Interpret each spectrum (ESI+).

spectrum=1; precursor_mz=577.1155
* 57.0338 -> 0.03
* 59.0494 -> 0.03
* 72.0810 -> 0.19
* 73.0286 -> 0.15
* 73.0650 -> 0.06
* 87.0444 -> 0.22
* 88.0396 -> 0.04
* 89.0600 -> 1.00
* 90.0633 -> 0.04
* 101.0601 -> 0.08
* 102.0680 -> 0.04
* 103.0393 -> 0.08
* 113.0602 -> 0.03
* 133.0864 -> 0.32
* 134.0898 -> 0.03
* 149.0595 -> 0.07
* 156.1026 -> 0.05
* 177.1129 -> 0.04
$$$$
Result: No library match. Formula candidates: C21H25N2O17+ 0.12. Low-mass fragments fit 133.0864 C6H13O3+, 103.0393 C4H7O3+, 101.0601 C5H9O2+, 89.0600 C4H9O2+, 87.0444 C4H7O2+, 73.0650 C4H9O+, 73.0286 C3H5O2+, 72.0810 C4H10N+. Often a marker: 133.0864 (polyethylene glycol unit), 89.0600 (polyethylene glycol unit); isomers are possible. Retention 13.1 min.

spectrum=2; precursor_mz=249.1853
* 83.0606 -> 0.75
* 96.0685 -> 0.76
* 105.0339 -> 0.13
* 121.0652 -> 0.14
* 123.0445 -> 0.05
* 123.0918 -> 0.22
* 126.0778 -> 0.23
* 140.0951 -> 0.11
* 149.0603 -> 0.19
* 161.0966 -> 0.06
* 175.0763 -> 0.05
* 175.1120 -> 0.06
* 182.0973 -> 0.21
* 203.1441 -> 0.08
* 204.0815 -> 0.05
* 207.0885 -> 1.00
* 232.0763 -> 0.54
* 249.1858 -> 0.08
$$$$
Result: Ion formula probably C16H25O2+. The call may need more than this one scan. Some main peaks are unassigned, so the spectrum may be mixed. Retention 13.2 min.

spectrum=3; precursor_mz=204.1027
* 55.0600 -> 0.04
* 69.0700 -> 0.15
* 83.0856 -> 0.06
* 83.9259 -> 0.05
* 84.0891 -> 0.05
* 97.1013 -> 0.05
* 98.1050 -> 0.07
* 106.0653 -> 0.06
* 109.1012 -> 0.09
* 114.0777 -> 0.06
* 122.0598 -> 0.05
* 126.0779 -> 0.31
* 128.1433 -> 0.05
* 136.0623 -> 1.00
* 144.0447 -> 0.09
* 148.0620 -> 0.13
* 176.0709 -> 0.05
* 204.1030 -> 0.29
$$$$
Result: Ion formula probably C12H14NO2+. A better scan would help confirm this. Some main peaks are unassigned, so the spectrum may be mixed. Retention 13.2 min.

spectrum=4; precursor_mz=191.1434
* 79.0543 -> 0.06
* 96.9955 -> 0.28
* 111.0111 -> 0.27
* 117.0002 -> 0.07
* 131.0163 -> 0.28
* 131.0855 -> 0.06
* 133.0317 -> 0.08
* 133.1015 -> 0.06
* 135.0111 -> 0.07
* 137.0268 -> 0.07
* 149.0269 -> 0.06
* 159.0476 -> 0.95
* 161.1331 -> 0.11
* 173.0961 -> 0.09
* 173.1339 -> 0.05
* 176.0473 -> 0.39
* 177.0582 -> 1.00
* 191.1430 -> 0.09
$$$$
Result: Ion formula probably C13H19O+. Some main peaks are unassigned, so the spectrum may be mixed. Retention 13.2 min.

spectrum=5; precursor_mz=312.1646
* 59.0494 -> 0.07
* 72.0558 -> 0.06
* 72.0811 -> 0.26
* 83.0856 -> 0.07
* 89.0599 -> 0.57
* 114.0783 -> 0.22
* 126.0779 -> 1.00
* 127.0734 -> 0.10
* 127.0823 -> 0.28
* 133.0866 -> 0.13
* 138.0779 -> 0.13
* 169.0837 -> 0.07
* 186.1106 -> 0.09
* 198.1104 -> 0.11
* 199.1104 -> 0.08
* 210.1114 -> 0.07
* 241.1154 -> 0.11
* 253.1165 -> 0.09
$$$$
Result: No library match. No formula scored well. Low-mass fragments fit 133.0866 C6H13O3+, 89.0599 C4H9O2+, 83.0856 C6H11+, 72.0811 C4H10N+, 72.0558 C2H6N3+, 59.0494 C3H7O+. Often a marker: 89.0599 (polyethylene glycol unit); isomers are possible. Retention 13.2 min.

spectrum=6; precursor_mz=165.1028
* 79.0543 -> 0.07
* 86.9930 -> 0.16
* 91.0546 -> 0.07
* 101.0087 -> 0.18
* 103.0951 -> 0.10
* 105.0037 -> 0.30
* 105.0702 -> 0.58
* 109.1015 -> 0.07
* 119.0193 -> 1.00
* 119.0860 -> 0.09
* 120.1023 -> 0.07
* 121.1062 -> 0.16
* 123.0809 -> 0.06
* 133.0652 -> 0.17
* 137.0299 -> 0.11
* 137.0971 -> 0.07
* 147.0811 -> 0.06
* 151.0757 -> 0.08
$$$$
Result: Ion formula probably C9H13N2O+. The call may need more than this one scan. Retention 13.3 min.

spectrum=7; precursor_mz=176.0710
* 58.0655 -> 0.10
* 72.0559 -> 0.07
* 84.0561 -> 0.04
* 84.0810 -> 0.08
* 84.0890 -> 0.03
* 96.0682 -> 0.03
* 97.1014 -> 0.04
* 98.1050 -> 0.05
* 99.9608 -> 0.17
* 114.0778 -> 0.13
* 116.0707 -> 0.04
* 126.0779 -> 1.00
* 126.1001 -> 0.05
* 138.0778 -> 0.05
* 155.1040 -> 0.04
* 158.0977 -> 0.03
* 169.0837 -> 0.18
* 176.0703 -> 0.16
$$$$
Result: Ion formula probably C10H10NO2+. The call may need more than this one scan. Some main peaks are unassigned, so the spectrum may be mixed. Retention 13.3 min.

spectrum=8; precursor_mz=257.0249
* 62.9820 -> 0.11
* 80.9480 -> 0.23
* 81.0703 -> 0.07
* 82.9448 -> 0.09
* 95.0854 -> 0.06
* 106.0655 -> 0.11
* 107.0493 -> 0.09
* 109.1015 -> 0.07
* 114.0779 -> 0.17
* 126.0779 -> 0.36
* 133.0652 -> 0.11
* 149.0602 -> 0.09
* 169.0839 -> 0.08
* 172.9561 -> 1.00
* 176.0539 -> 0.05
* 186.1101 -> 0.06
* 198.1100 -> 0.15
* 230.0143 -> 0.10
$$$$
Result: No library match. No formula scored well. Low-mass fragments fit 106.0655 C7H8N+. Retention 13.3 min.

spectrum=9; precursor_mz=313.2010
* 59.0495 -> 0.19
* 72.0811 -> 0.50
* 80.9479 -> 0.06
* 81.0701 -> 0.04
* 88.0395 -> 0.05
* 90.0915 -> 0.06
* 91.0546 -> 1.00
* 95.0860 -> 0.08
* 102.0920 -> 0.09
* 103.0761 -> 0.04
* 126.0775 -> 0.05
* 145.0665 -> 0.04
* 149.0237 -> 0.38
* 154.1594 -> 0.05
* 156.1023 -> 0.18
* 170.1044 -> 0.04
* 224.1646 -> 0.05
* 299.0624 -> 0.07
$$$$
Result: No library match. No formula scored well. Low-mass fragments fit 102.0920 C5H12NO+, 95.0860 C7H11+, 91.0546 C7H7+, 90.0915 C4H12NO+, 88.0395 C3H6NO2+, 72.0811 C4H10N+, 59.0495 C3H7O+. Often a marker: 91.0546 (benzyl or tropylium); isomers are possible. Retention 13.4 min.

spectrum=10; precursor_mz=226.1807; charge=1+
* 67.0544 -> 0.24 [C5H7+]
* 69.0702 -> 0.26 [C5H9+]
* 81.0702 -> 0.57 [C6H9+]
* 83.0858 -> 0.54 [C6H11+]
* 91.0545 -> 0.50 [C7H7+]
* 95.0858 -> 0.48 [C7H11+]
* 97.1014 -> 0.33 [C7H13+]
* 107.0492 -> 0.25 [C7H7O+]
* 107.0858 -> 0.35 [C8H11+]
* 114.0780 -> 0.28
* 120.0560 -> 0.39
* 121.1013 -> 0.32 [C9H13+]
* 126.0778 -> 0.59
* 151.0759 -> 0.48
* 163.1488 -> 0.60 [C12H19+]
* 180.1751 -> 1.00 [C12H22N+]
* 181.1715 -> 0.27
* 226.1814 -> 0.41 [C13H24NO2+ precursor]
$$$$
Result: C13H24NO2+; most likely C13H23NO2 as [M+H]+. No structure assigned. (p = 0.83). Retention 13.4 min.
Ranked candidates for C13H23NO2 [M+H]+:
12-cyanododecanoic acid, N#CCCCCCCCCCCCC(=O)O (42%)
12-isocyanododecanoic acid, [C-]#[N+]CCCCCCCCCCCC(=O)O (3%)
none of these (55%)

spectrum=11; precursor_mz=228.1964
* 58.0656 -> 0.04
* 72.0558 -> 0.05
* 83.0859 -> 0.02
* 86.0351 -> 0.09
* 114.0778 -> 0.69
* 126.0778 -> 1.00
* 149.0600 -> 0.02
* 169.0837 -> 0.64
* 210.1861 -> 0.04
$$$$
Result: Ion formula probably C13H26NO2+. A better scan would help confirm this. Some main peaks are unassigned, so the spectrum may be mixed. Retention 13.4 min.

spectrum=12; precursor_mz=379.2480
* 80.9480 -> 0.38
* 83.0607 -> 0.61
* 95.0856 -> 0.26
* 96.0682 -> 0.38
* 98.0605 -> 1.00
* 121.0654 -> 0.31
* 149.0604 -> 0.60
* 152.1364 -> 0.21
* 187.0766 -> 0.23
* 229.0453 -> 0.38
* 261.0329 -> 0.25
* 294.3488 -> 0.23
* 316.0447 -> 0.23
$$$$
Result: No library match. No formula scored well. Low-mass fragments fit 121.0654 C8H9O+, 98.0605 C5H8NO+, 95.0856 C7H11+, 83.0607 C4H7N2+. Retention 13.4 min.

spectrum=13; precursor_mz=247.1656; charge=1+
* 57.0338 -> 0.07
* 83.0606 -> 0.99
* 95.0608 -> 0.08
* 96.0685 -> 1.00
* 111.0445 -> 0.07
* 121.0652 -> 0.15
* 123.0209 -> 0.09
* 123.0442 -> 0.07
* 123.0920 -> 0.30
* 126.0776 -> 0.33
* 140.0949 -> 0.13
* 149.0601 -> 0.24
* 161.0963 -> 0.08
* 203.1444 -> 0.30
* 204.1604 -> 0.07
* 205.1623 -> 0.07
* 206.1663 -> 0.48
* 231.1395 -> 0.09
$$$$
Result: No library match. No formula scored well. Low-mass fragments fit 111.0445 C6H7O2+, 83.0606 C4H7N2+, 57.0338 C3H5O+. Retention 13.5 min.

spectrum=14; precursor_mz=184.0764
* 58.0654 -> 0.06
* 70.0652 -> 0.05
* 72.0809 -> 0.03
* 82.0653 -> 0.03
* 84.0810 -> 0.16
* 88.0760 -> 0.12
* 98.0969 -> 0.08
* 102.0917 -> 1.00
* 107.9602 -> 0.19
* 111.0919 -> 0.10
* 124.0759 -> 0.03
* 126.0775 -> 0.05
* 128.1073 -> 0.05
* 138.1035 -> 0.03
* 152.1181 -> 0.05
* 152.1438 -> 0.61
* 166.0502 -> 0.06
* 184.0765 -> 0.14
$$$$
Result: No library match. No formula scored well. Low-mass fragments fit 111.0919 C6H11N2+, 88.0760 C4H10NO+, 58.0654 C3H8N+. Retention 13.5 min.

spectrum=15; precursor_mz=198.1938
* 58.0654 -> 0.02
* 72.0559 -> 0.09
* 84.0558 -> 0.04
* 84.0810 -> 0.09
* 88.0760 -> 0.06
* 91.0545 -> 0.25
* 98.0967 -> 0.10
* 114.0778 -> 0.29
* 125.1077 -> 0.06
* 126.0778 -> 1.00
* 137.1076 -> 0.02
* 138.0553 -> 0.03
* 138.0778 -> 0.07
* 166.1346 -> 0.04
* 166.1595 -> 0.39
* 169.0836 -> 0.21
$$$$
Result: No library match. No formula scored well. Retention 13.5 min.

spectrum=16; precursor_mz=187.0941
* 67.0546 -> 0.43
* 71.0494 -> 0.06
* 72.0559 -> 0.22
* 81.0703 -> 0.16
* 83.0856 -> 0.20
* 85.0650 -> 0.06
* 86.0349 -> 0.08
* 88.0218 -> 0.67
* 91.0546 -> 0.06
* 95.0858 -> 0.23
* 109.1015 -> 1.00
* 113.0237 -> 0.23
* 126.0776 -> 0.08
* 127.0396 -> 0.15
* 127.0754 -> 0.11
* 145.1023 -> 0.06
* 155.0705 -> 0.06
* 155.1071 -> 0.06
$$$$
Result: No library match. No formula scored well. Low-mass fragments fit 127.0396 C6H7O3+, 113.0237 C5H5O3+, 72.0559 C2H6N3+. Retention 13.6 min.

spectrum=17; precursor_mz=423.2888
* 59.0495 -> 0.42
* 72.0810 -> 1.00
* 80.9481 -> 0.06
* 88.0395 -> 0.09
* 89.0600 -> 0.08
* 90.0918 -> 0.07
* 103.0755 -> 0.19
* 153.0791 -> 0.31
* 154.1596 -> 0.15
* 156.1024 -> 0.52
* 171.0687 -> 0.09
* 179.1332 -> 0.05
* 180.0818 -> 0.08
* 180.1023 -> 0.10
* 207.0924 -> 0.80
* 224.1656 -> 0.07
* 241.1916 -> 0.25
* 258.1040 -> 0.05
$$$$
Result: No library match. No formula scored well. Low-mass fragments fit 156.1024 C8H14NO2+, 154.1596 C10H20N+, 103.0755 C5H11O2+, 90.0918 C4H12NO+, 89.0600 C4H9O2+, 88.0395 C3H6NO2+, 72.0810 C4H10N+, 59.0495 C3H7O+. Retention 13.6 min.

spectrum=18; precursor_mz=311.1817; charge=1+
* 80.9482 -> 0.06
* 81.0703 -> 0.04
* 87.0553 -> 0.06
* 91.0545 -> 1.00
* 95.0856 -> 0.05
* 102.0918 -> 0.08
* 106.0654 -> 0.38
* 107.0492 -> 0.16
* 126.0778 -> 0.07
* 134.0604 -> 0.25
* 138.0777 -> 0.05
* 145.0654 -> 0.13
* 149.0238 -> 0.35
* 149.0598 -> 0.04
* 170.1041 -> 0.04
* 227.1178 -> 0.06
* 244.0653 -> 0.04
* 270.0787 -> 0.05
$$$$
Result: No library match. No formula scored well. Low-mass fragments fit 138.0777 C5H8N5+, 107.0492 C7H7O+, 106.0654 C7H8N+, 102.0918 C5H12NO+, 91.0545 C7H7+, 87.0553 C3H7N2O+. Often a marker: 91.0545 (benzyl or tropylium); isomers are possible. Retention 13.6 min.

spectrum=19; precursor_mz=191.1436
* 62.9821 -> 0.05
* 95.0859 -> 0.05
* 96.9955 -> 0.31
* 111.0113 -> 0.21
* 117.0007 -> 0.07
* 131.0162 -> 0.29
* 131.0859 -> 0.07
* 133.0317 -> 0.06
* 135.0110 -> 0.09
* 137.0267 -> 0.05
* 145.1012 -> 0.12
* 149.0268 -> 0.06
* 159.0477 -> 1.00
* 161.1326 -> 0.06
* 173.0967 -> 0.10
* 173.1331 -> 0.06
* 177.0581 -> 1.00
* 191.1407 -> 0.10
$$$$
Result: Ion formula probably C13H19O+. Some main peaks are unassigned, so the spectrum may be mixed. Retention 13.7 min.

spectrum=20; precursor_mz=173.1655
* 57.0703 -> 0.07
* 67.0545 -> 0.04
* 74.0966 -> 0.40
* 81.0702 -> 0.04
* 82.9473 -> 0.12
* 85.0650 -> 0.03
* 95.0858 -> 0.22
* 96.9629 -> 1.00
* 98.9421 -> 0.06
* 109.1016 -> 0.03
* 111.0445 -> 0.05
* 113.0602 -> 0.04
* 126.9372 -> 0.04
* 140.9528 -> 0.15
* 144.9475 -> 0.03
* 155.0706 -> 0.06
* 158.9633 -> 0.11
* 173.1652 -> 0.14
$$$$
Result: C9H21N2O+; most likely C9H20N2O as [M+H]+. No structure assigned. Retention 13.7 min.

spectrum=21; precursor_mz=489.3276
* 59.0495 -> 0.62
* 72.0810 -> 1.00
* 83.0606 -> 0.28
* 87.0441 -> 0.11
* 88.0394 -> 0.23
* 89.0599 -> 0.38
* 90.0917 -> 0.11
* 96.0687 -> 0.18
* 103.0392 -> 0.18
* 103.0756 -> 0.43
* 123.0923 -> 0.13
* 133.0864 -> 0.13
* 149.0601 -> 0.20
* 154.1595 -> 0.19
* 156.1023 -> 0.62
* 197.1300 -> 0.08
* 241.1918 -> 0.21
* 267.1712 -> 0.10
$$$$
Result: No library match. No formula scored well. Low-mass fragments fit 156.1023 C8H14NO2+, 154.1595 C10H20N+, 133.0864 C6H13O3+, 123.0923 C7H11N2+, 103.0756 C5H11O2+, 103.0392 C4H7O3+, 90.0917 C4H12NO+, 89.0599 C4H9O2+, 88.0394 C3H6NO2+, 87.0441 C4H7O2+, 83.0606 C4H7N2+, 72.0810 C4H10N+, 59.0495 C3H7O+. Often a marker: 89.0599 (polyethylene glycol unit); isomers are possible. Retention 13.8 min.

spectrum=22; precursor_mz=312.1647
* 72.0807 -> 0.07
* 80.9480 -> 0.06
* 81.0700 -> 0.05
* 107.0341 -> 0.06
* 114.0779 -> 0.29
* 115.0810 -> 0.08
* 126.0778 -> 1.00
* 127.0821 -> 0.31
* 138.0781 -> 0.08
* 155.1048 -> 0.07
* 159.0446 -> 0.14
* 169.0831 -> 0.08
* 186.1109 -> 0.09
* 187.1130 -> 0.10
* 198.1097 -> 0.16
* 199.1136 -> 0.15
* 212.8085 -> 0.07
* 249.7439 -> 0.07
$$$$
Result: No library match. No formula scored well. Low-mass fragments fit 107.0341 C3H7O4+, 81.0700 C6H9+, 72.0807 C4H10N+. Retention 13.8 min.

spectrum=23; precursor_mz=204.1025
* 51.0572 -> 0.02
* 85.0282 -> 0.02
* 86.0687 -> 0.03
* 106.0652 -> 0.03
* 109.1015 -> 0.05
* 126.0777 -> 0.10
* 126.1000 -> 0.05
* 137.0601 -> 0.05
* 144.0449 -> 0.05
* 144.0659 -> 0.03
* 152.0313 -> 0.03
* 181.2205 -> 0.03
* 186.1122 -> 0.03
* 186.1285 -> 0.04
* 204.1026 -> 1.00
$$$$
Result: Ion formula probably C12H14NO2+. A better scan would help confirm this. Retention 13.9 min.

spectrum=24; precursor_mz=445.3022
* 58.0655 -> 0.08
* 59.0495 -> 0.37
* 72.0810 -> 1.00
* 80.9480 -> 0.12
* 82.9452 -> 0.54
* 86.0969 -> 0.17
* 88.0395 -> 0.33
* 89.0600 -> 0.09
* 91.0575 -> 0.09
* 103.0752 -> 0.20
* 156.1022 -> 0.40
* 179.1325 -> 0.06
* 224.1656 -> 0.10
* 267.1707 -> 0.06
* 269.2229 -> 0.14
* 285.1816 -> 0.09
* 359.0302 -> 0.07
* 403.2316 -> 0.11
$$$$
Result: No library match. No formula scored well. Low-mass fragments fit 156.1022 C8H14NO2+, 103.0752 C5H11O2+, 89.0600 C4H9O2+, 88.0395 C3H6NO2+, 86.0969 C5H12N+, 72.0810 C4H10N+, 59.0495 C3H7O+, 58.0655 C3H8N+. Often a marker: 86.0969 (leucine or isoleucine immonium); isomers are possible. Retention 13.9 min.

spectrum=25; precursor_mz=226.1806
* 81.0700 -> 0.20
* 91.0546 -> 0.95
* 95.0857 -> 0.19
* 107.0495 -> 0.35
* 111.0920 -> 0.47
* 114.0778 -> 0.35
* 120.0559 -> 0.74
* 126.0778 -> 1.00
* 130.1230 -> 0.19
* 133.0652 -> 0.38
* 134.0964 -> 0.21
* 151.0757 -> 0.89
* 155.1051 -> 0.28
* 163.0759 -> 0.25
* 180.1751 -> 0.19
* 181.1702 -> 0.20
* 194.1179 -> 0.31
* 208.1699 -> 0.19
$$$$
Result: Composition C13H24NO2+; not identified further. A better scan would help confirm this. Retention 13.9 min.

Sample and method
Mass spectrometer: Q Exactive
Preparation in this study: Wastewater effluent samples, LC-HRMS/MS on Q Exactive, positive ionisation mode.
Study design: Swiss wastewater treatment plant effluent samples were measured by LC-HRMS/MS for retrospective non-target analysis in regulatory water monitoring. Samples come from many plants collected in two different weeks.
Method: positive mode LC-MS/MS Q Exactive
Material: wastewater effluent
Study: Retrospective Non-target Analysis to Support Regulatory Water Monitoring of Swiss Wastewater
Tags: wastewater, wastewater effluent
MassIVE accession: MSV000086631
